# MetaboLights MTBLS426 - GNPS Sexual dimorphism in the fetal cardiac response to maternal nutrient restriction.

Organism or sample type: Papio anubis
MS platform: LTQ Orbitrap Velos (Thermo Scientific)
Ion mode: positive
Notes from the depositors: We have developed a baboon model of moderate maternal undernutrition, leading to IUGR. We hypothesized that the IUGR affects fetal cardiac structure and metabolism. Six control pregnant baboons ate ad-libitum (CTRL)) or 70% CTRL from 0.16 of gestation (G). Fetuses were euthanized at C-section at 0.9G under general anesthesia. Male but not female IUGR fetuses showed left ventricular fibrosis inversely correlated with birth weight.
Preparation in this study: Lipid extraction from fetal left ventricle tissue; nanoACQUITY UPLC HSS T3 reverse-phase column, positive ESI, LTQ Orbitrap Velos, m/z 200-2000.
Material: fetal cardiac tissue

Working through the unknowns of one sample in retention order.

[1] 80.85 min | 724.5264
mz 364.2857 abund 1.00 "C22H38NO3+", mz 361.2757 abund 0.28, mz 706.6058 abund 0.14, mz 600.5819 abund 0.05, mz 681.6575 abund 0.05, mz 583.6208 abund 0.03, mz 266.3157 abund 0.03
Identity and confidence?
The ion is C41H75NO7P+. Likely class: Glycerophospholipids. A better scan would help confirm this. (p = 0.98)

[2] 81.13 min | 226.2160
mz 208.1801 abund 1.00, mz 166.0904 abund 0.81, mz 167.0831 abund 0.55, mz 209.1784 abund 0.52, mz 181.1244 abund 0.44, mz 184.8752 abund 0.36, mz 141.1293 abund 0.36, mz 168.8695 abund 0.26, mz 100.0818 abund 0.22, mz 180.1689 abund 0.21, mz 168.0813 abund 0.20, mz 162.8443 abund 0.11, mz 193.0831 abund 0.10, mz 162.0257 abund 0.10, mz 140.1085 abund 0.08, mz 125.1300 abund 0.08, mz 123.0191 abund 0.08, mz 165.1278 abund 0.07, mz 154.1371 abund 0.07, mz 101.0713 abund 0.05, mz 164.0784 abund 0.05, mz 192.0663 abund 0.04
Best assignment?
No formula scored well. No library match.

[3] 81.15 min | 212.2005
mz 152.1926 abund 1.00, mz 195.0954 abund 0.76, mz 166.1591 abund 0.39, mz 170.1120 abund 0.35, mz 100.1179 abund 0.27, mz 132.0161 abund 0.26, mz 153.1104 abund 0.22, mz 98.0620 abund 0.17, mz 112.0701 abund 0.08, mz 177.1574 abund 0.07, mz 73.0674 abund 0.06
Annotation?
Likely formula C13H25NO ([M+H]+, ion C13H26NO+). Some main peaks are unassigned, so the spectrum may be mixed.

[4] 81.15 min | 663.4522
mz 495.2655 abund 1.00 "C30H40O4P+", mz 439.2032 abund 0.40 "C26H32O4P+", mz 551.3282 abund 0.18 "C34H48O4P+", mz 383.1403 abund 0.08 "C22H24O4P+"
Annotation?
[M+H]+ of C42H63O4P; probably Tris(2,4-di-tert-butylphenyl)phosphate, CC(C)(C)c1ccc(OP(=O)(Oc2ccc(C(C)(C)C)cc2C(C)(C)C)Oc2ccc(C(C)(C)C)cc2C(C)(C)C)c(C(C)(C)C)c1 or a near isomer. Likely class: Organic phosphoric acids and derivatives. (p = 0.83).
Possible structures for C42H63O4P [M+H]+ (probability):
Tris(2,4-di-tert-butylphenyl)phosphate, CC(C)(C)c1ccc(OP(=O)(Oc2ccc(C(C)(C)C)cc2C(C)(C)C)Oc2ccc(C(C)(C)C)cc2C(C)(C)C)c(C(C)(C)C)c1 0.43
tris(3,5-ditert-butylphenyl) phosphate, CC(C)(C)c1cc(OP(=O)(Oc2cc(C(C)(C)C)cc(C(C)(C)C)c2)Oc2cc(C(C)(C)C)cc(C(C)(C)C)c2)cc(C(C)(C)C)c1 0.03
none of these 0.54

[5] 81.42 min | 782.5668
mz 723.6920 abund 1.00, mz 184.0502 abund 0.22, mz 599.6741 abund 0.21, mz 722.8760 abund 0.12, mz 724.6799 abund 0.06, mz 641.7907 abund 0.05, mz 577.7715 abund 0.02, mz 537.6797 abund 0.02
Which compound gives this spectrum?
Best ion formula, uncertain: C44H81NO8P+. A better scan would help confirm this. Some main peaks are unassigned, so the spectrum may be mixed.

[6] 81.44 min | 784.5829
mz 184.0152 abund 1.00 "C7H7NO3P+", mz 725.7047 abund 0.69, mz 724.7066 abund 0.17, mz 601.6955 abund 0.14, mz 767.1751 abund 0.09, mz 184.9391 abund 0.05, mz 600.8004 abund 0.04, mz 643.6061 abund 0.04, mz 766.2701 abund 0.03, mz 726.6729 abund 0.03
Which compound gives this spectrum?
Likely the lipid PC 36:3 (C44H82NO8P, [M+H]+). (p = 0.71)

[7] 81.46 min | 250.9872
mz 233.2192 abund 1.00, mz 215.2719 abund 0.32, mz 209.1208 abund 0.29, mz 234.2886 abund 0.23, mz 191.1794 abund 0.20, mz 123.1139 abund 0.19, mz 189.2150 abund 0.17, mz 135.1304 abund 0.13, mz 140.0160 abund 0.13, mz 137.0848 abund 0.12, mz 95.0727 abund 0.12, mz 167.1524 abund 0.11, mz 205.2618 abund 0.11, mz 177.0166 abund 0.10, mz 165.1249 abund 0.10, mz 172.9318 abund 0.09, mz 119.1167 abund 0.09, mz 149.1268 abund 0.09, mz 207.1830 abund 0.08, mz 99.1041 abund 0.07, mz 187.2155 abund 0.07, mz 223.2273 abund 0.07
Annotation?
Reads as inorganic or metal-containing ion. A better scan would help confirm this. (p = 0.78)

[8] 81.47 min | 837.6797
mz 654.6143 abund 1.00, mz 778.6071 abund 0.38 "C44H86NNaO6P+ loss of C3H9N", mz 146.9817 abund 0.11 "C2H5NaO4P+", mz 184.0732 abund 0.07, mz 837.6810 abund 0.03 "C47H95N2NaO6P+ (precursor)", mz 614.6214 abund 0.03
Annotation?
Likely the lipid SM 42:1;O2 (C47H95N2O6P, [M+Na]+). (p = 0.83)

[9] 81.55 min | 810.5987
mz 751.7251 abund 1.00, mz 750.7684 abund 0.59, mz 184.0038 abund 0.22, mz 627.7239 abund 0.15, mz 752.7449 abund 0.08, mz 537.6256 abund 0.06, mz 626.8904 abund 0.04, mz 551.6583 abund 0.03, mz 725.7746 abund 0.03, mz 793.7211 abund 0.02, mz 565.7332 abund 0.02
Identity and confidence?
Best ion formula, uncertain: C46H85NO8P+. Some main peaks are unassigned, so the spectrum may be mixed.

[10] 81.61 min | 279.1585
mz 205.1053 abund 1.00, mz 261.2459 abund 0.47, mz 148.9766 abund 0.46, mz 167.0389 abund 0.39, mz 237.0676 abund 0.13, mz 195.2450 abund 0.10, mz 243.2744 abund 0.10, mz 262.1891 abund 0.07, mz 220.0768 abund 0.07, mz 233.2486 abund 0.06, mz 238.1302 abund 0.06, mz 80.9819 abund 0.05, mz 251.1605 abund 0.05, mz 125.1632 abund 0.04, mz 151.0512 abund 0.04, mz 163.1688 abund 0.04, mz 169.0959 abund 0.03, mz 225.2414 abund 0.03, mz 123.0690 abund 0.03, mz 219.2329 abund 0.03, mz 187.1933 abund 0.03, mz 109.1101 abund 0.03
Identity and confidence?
The ion is C16H23O4+. A better scan would help confirm this. Some main peaks are unassigned, so the spectrum may be mixed.

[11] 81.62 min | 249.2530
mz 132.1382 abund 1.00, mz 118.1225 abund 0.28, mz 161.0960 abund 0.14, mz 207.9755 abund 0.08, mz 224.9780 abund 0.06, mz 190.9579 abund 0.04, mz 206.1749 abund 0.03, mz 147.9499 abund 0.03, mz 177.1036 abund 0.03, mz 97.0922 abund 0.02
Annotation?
Low-mass fragments fit 132.1382 C7H18NO+, 118.1225 C6H16NO+. No formula scored well. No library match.

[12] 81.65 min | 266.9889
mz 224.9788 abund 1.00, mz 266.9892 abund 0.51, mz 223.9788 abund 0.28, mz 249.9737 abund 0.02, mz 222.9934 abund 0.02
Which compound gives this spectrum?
Reads as inorganic or metal-containing ion. (p = 0.80)

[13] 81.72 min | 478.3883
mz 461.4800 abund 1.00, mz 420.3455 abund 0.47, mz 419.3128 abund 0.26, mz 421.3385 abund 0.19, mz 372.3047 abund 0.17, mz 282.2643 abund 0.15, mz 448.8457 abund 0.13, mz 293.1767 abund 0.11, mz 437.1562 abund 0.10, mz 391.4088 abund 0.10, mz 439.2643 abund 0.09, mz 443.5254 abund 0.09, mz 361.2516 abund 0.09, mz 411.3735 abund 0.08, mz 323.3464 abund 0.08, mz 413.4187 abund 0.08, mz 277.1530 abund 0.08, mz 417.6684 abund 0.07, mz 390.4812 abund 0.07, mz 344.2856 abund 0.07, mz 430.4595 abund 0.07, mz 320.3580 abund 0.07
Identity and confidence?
Best ion formula, uncertain: C29H52NO4+.

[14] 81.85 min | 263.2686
mz 132.1383 abund 1.00 "C7H18NO+", mz 222.9767 abund 0.35, mz 205.0061 abund 0.13, mz 220.9754 abund 0.09, mz 179.0268 abund 0.06, mz 138.0002 abund 0.03, mz 146.1540 abund 0.02, mz 245.2259 abund 0.02
Which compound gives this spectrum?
Best ion formula, uncertain: C14H35N2O2+. (p = 0.81)

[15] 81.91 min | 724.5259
mz 364.2863 abund 1.00 "C22H38NO3+", mz 361.3159 abund 0.26, mz 706.6147 abund 0.14, mz 681.6379 abund 0.04, mz 266.3132 abund 0.03, mz 600.6252 abund 0.03, mz 666.6553 abund 0.02
What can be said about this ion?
The ion is C41H75NO7P+. Likely class: Glycerophospholipids. A better scan would help confirm this. (p = 0.98)
